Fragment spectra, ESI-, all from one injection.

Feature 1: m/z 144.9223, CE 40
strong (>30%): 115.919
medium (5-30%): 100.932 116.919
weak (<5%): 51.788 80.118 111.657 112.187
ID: Likely iron adduct ion: FeC2HO4-. This scan alone may not settle the call. Observed at 10.8 min.

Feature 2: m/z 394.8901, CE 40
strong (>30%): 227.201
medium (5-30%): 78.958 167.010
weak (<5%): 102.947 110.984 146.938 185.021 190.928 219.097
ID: Reads as inorganic or metal-containing ion. This scan alone may not settle the call. The spectrum may be mixed. Observed at 10.8 min.

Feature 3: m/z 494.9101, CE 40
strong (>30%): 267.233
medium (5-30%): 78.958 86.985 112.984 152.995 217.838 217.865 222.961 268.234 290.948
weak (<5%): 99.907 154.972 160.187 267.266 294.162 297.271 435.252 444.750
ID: Reads as inorganic or metal-containing ion. The spectrum may be mixed. Observed at 10.8 min.

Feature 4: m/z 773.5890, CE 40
strong (>30%): 205.159 [C14H21O-] 773.589 [C54H77O3- (precursor)]
medium (5-30%): 717.531
weak (<5%): 56.950 78.958 85.954 110.974 152.994 154.167 173.935 189.125
ID: [M-H]- of C54H78O3; a weak lead is Irganox 1330, Cc1c(Cc2cc(C(C)(C)C)c(O)c(C(C)(C)C)c2)c(C)c(Cc2cc(C(C)(C)C)c(O)c(C(C)(C)C)c2)c(C)c1Cc1cc(C(C)(C)C)c(O)c(C(C)(C)C)c1 or something close to it. This scan alone may not settle the call. Observed at 10.8 min.
Structure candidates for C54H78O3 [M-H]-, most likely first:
  24% Irganox 1330, Cc1c(Cc2cc(C(C)(C)C)c(O)c(C(C)(C)C)c2)c(C)c(Cc2cc(C(C)(C)C)c(O)c(C(C)(C)C)c2)c(C)c1Cc1cc(C(C)(C)C)c(O)c(C(C)(C)C)c1
  3% Cc1c(Cc2c(C(C)(C)C)cc(O)cc2C(C)(C)C)c(C)c(Cc2c(C(C)(C)C)cc(O)cc2C(C)(C)C)c(C)c1Cc1c(C(C)(C)C)cc(O)cc1C(C)(C)C
  73% none of these

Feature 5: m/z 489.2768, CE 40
strong (>30%): 283.110 [C14H20O4P-]
medium (5-30%): 253.217 [C16H29O2-] 267.079 421.236 489.270 [C28H42O5P- (precursor)]
weak (<5%): 78.958 110.984 148.956 152.994 167.010 205.160 218.162 218.189 253.186 268.087 283.187 284.114 300.077
ID: Ion C28H42O5P-, likely [M-H]- of C28H43O5P; structure open. This scan alone may not settle the call. Observed at 10.8 min.

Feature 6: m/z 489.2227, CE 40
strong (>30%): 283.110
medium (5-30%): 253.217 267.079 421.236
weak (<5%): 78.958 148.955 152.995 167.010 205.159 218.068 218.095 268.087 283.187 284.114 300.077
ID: Tentative composition C21H39NaO9P-. Another ion of the same compound would help confirm this. The spectrum may be mixed. Observed at 10.8 min.

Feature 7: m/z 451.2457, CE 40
strong (>30%): 281.248 [C18H33O2- (C3H7O6P lost)] 282.251 283.255
medium (5-30%): 78.958 [O3P-] 110.974 110.984 [CH4O4P-] 253.216 [C16H29O2- (C5H11O6P lost)] 254.220 255.233 [C16H31O2- (C5H9O6P lost)]
weak (<5%): 56.963 138.107 160.016 167.010 178.963 181.919 185.021 196.038 365.451
ID: A weak lead: PA 18:0, C21H41O8P, [M-H]-. The spectrum may be mixed. Observed at 10.8 min.

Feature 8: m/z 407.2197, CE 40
strong (>30%): 78.958 [O3P-] 152.995 [C3H6O5P-]
medium (5-30%): 151.011 218.962 218.998 242.730 363.183 407.221 [C19H36O7P- (precursor)]
weak (<5%): 218.922 219.068
ID: A weak lead: LPA 16:1, C19H37O7P, [M-H]-. Observed at 10.8 min.

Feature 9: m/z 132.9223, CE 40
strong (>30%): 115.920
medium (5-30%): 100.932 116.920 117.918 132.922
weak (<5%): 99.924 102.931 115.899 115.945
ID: Reads as inorganic or metal-containing ion. This scan alone may not settle the call. Observed at 10.8 min.

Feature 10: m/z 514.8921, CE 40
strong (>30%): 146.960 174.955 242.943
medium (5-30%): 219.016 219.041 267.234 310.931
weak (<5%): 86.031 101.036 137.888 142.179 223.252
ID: Reads as inorganic or metal-containing ion. This scan alone may not settle the call. Observed at 10.8 min.

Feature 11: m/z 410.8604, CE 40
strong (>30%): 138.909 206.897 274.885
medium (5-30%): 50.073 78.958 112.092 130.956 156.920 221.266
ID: Reads as inorganic or metal-containing ion. Observed at 10.8 min.

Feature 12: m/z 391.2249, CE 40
strong (>30%): 255.233 [C16H31O2- (C3H5O4P lost)]
medium (5-30%): 107.875 152.995 [C3H6O5P-] 266.987 286.993 350.990 391.227 [C19H36O6P- (precursor)]
weak (<5%): 103.927 162.974 198.808
ID: [M-H]- of C19H37O6P; a weak lead is CPA(16:0/0:0), CCCCCCCCCCCCCCCC(=O)OCC1COP(=O)(O)O1 or something close to it. Likely class: Glycerophospholipids. This scan alone may not settle the call. Observed at 10.8 min.
Structure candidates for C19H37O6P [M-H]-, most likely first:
  57% CPA(16:0/0:0), CCCCCCCCCCCCCCCC(=O)OCC1COP(=O)(O)O1
  43% none of these

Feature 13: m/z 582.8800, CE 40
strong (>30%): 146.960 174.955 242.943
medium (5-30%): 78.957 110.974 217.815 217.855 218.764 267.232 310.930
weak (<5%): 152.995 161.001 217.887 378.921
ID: Reads as inorganic or metal-containing ion. Observed at 10.8 min.

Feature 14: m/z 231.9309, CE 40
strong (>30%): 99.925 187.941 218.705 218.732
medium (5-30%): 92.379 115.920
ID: Reads as inorganic or metal-containing ion. This scan alone may not settle the call. Observed at 10.8 min.

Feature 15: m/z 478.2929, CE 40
strong (>30%): 78.958 [O3P-] 206.897 253.217 [C16H29O2-] 267.233 [C17H31O2-] 268.236 274.886 281.248 [C18H33O2- (C5H12NO5P lost)] 478.291 [C23H45NO7P- (precursor)]
medium (5-30%): 110.860 152.995 [C3H6O5P-] 196.036 [C5H11NO5P-] 326.074 400.923
ID: Ion C23H45NO7P-, likely [M-H]- of C23H46NO7P; structure open. Likely class: Glycerophospholipids. The spectrum may be mixed. Observed at 10.8 min.

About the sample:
Species: Edwardsiella tarda
Mass spectrometer: Agilent 6470A
This injection: material: Bacterial cells; medium: M9 minimal medium; strain: ATCC 15947; treatment: control (no arginine); time: 5 h; sample source: Wild-type
Study: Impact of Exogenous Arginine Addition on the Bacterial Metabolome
